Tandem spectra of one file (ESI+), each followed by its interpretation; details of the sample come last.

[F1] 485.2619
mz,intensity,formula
130.050,100,C5H8NO3+
243.134,35,C11H19N2O4+
129.066,23,C5H9N2O2+
147.077,18,C5H11N2O3+
84.045,13,C4H6NO+
114.092,12,C6H12NO+
226.108,12,C11H16NO4+
225.124,6,C11H17N2O3+
69.070,6,C5H9+
97.065,5,C6H9O+
101.071,5,C4H9N2O+
83.061,4,C4H7N2+
Which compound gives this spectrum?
Best ion formula, uncertain: C22H37N4O8+. Likely class: Carboxylic acids and derivatives. Confidence 0.83. RT 108 s.

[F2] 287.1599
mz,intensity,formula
99.081,100,C6H11O+
130.050,62,C5H8NO3+
158.118,47,C8H16NO2+
147.077,45,C5H11N2O3+
141.091,45,C8H13O2+
81.070,44,C6H9+
128.107,40,C7H14NO+
129.066,36,C5H9N2O2+
95.086,31,C7H11+
287.160,26,C13H23N2O5+ precursor
84.045,19,C4H6NO+
123.081,19,C8H11O+
233.117,15,
187.112,13,
205.123,11,
102.055,10,C4H8NO2+
251.128,10,
125.060,10,C7H9O2+
Identity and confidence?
C13H23N2O5+; most likely C13H22N2O5 as [M+H]+. No structure assigned. Confidence 0.77. RT 113 s.

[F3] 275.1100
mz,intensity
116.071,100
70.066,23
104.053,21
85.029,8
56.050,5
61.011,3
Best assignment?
Low-mass fragments fit 116.071 C5H10NO2+, 85.029 C4H5O2+, 70.066 C4H8N+. Often a marker: 70.066 (proline immonium); isomers are possible. RT 114 s.

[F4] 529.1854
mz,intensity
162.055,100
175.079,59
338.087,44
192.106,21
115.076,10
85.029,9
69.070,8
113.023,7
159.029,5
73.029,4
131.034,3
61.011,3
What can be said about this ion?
Low-mass fragments fit 115.076 C6H11O2+, 113.023 C5H5O3+, 85.029 C4H5O2+, 69.070 C5H9+. Ranked ion formulas (unconfirmed): C23H33N2O10S+ (score 0.13, explains 95%). RT 110 s.

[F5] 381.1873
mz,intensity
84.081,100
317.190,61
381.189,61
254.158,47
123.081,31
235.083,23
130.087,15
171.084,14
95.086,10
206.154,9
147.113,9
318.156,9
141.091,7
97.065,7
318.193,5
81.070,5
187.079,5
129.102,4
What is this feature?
Low-mass fragments fit 147.113 C6H15N2O2+, 141.091 C8H13O2+, 130.087 C6H12NO2+, 123.081 C8H11O+, 97.065 C6H9O+, 95.086 C7H11+, 84.081 C5H10N+, 81.070 C6H9+. Often a marker: 84.081 (lysine or pipecolate immonium); isomers are possible. Ranked ion formulas (unconfirmed): C16H33N2O4S2+ (score 0.21, explains 95%). RT 107 s.

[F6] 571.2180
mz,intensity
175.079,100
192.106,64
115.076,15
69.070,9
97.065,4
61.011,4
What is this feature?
Low-mass fragments fit 115.076 C6H11O2+, 69.070 C5H9+. RT 111 s.

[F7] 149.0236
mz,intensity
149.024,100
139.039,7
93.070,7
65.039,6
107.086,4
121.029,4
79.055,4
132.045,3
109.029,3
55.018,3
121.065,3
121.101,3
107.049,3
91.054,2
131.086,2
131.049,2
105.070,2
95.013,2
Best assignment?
Ion formula C8H5O3+; adduct and structure open. RT 114 s.

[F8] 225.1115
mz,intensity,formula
191.107,100,
162.091,94,
145.101,56,C11H13+
167.071,42,C9H11O3+
163.112,41,C11H15O+
151.076,40,C9H11O2+
209.117,40,
85.065,33,C5H9O+
169.086,32,C9H13O3+
173.096,29,
149.096,26,C10H13O+
91.054,25,C7H7+
107.049,23,C7H7O+
95.049,22,C6H7O+
131.086,21,C10H11+
130.050,21,
163.095,21,
135.117,21,C10H15+
Which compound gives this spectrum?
Best ion formula, uncertain: C12H17O4+. This scan alone may not settle the call. Confidence 0.69. RT 112 s.

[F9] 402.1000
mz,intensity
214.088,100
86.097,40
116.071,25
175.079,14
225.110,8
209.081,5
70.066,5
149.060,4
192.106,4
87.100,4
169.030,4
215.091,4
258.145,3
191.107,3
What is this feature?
Low-mass fragments fit 116.071 C5H10NO2+, 86.097 C5H12N+. Often a marker: 86.097 (leucine or isoleucine immonium); isomers are possible. RT 112 s.

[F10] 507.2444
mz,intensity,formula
130.050,100,C5H8NO3+
265.117,45,C11H18N2NaO4+
129.066,21,C5H9N2O2+
243.134,19,C11H19N2O4+
147.077,17,C5H11N2O3+
84.045,13,C4H6NO+
226.108,8,C11H16NO4+
136.076,8,C8H10NO+
114.092,7,C6H12NO+
248.091,7,C13H14NO4+
101.071,5,C4H9N2O+
225.124,4,
91.054,3,
83.061,3,
69.070,3,
97.065,3,
Annotation?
Best ion formula, uncertain: C22H36N4NaO8+. This ion alone may not settle the call. Confidence 0.80. RT 107 s.

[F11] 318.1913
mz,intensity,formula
318.191,100,C15H28NO6+ precursor
85.029,72,C4H5O2+
175.097,57,C8H15O4+
157.086,47,C8H13O3+
60.081,23,C3H10N+
259.118,22,C12H19O6+
83.086,20,C6H11+
111.081,17,C7H11O+
139.075,16,C8H11O2+
144.102,6,C7H14NO2+
129.091,5,C7H13O2+
241.107,4,C12H17O5+
121.065,2,
95.086,2,
176.100,2,
Identity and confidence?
A weak lead: CAR 8:1;O2, C15H27NO6, [M+H]+. Confidence 0.53. RT 114 s.

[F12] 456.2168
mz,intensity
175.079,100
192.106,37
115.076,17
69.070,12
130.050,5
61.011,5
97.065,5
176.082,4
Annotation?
Low-mass fragments fit 115.076 C6H11O2+, 69.070 C5H9+. Ranked ion formulas (unconfirmed): C21H34N3O6S+ (score 0.50, explains 97%). RT 109 s.

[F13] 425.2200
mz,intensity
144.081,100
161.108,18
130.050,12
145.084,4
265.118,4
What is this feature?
Low-mass fragments fit 161.108 C10H13N2+, 144.081 C10H10N+, 130.050 C5H8NO3+. Ranked ion formulas (unconfirmed): C23H29N4O4+ (score 0.08, explains 100%). RT 101 s.

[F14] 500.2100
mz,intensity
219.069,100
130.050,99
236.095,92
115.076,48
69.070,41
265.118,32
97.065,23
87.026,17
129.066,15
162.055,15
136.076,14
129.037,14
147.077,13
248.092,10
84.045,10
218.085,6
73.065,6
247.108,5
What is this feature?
Low-mass fragments fit 147.077 C5H11N2O3+, 136.076 C8H10NO+, 130.050 C5H8NO3+, 129.066 C5H9N2O2+, 115.076 C6H11O2+, 97.065 C6H9O+, 84.045 C4H6NO+, 73.065 C4H9O+, 69.070 C5H9+. RT 96 s.

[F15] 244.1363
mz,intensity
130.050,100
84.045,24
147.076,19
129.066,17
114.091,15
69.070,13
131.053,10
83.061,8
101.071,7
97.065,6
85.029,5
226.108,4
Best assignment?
Low-mass fragments fit 147.076 C5H11N2O3+, 114.091 C6H12NO+, 101.071 C4H9N2O+, 97.065 C6H9O+, 84.045 C4H6NO+, 69.070 C5H9+. Often a marker: 84.045 (glutamate or glutamine fragment); isomers are possible. RT 101 s.

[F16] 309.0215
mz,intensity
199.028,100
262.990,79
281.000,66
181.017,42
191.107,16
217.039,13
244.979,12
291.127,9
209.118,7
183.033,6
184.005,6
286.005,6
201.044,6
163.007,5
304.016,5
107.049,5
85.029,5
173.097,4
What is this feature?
Probably not a sample metabolite as such: calcium adduct ion, CaC11H13N2O4S+. Confidence 0.67. RT 113 s.

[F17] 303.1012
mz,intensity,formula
172.043,100,C7H10NO2S+
215.085,48,C9H15N2O2S+
85.029,42,C4H5O2+
261.091,38,C10H17N2O4S+
197.075,34,C9H13N2OS+
257.096,28,C11H17N2O3S+
130.050,27,C5H8NO3+
95.086,24,C7H11+
84.045,19,C4H6NO+
198.059,17,C9H12NO2S+
244.064,14,C10H14NO4S+
88.040,14,C3H6NO2+
123.081,10,C8H11O+
170.064,9,C8H12NOS+
141.091,8,C8H13O2+
60.081,8,C3H10N+
140.071,8,C7H10NO2+
101.042,7,C5H9S+
Which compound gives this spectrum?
C12H19N2O5S+; most likely C12H18N2O5S as [M+H]+. No structure assigned. Confidence 0.88. RT 112 s.

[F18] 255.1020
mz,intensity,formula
209.097,100,C15H13O+
105.034,66,C7H5O+
166.032,20,
238.108,19,
177.055,12,C10H9O3+
255.102,12,C16H15O3+ precursor
109.065,11,C7H9O+
166.087,9,
130.050,9,
210.099,7,
81.070,7,C6H9+
168.048,7,
138.037,6,
169.134,5,
100.076,5,
219.138,5,
84.081,5,
194.071,5,
What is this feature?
Tentatively Ketoprofen, CC(C(=O)O)c1cccc(C(=O)c2ccccc2)c1 (C16H14O3, [M+H]+). Likely class: Benzene and substituted derivatives. Confidence 0.54. RT 110 s.
Possible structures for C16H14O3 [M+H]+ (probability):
Ketoprofen, CC(C(=O)O)c1cccc(C(=O)c2ccccc2)c1: 0.54
1-(4-benzoylphenyl)-2-hydroxypropan-1-one, CC(O)C(=O)c1ccc(C(=O)c2ccccc2)cc1: 0.11
2-(4-methylphenyl)-3-oxo-3-phenylpropanoic acid, Cc1ccc(C(C(=O)O)C(=O)c2ccccc2)cc1: 0.05
other: 0.30

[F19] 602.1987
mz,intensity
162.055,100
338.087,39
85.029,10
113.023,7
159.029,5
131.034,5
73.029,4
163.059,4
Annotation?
Low-mass fragments fit 113.023 C5H5O3+, 85.029 C4H5O2+. Ranked ion formulas (unconfirmed): C28H32N3O12+ (score 0.15, explains 100%). RT 102 s.

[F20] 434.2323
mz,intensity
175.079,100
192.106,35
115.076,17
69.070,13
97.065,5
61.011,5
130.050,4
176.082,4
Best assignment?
Low-mass fragments fit 115.076 C6H11O2+, 97.065 C6H9O+, 69.070 C5H9+. Ranked ion formulas (unconfirmed): C19H36N3O6S+ (score 0.47, explains 97%). RT 110 s.

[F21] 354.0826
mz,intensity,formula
178.050,100,C9H8NO3+
354.083,12,C15H16NO9+ precursor
85.029,11,C4H5O2+
113.023,6,C5H5O3+
73.029,5,C3H5O2+
131.034,5,C5H7O4+
179.054,3,
159.029,3,
Identity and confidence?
C15H16NO9+; most likely C15H15NO9 as [M+H]+. No structure assigned. Likely class: Organooxygen compounds. Confidence 0.86. RT 111 s.

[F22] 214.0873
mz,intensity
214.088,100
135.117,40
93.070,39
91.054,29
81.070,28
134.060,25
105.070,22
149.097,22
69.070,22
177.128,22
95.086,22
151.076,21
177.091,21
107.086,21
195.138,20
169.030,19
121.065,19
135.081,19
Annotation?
Best ion formula, uncertain: C13H12NO2+. This scan alone may not settle the call. RT 112 s.

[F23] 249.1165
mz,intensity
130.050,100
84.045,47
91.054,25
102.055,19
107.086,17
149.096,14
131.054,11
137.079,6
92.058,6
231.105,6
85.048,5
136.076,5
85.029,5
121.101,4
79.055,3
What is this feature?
Low-mass fragments fit 107.086 C8H11+, 91.054 C7H7+. Often a marker: 91.054 (benzyl or tropylium); isomers are possible. RT 104 s.

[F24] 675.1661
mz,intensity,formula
162.055,100,C9H8NO2+
338.087,38,C15H16NO8+
85.029,10,C4H5O2+
113.024,6,C5H5O3+
131.034,5,C5H7O4+
159.029,5,C6H7O5+
73.029,4,
163.059,4,
What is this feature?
Best ion formula, uncertain: C30H31N2O16+. Confidence 0.67. RT 105 s.

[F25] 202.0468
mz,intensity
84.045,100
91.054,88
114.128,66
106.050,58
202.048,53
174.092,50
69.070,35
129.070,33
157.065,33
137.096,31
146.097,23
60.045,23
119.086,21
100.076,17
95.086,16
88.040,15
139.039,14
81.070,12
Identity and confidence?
Low-mass fragments fit 129.070 C10H9+, 106.050 C3H8NO3+, 91.054 C7H7+, 88.040 C3H6NO2+, 84.045 C4H6NO+, 60.045 C2H6NO+. Often a marker: 91.054 (benzyl or tropylium), 84.045 (glutamate or glutamine fragment); isomers are possible. RT 99 s.

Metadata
Organism: Homo sapiens
Instrument: Q Exactive
Clinical group: healthy
Extract: methanol
Material: urine
Method: C18 positive ESI, Q Exactive
Project: Amerindians UrbanizationGradient
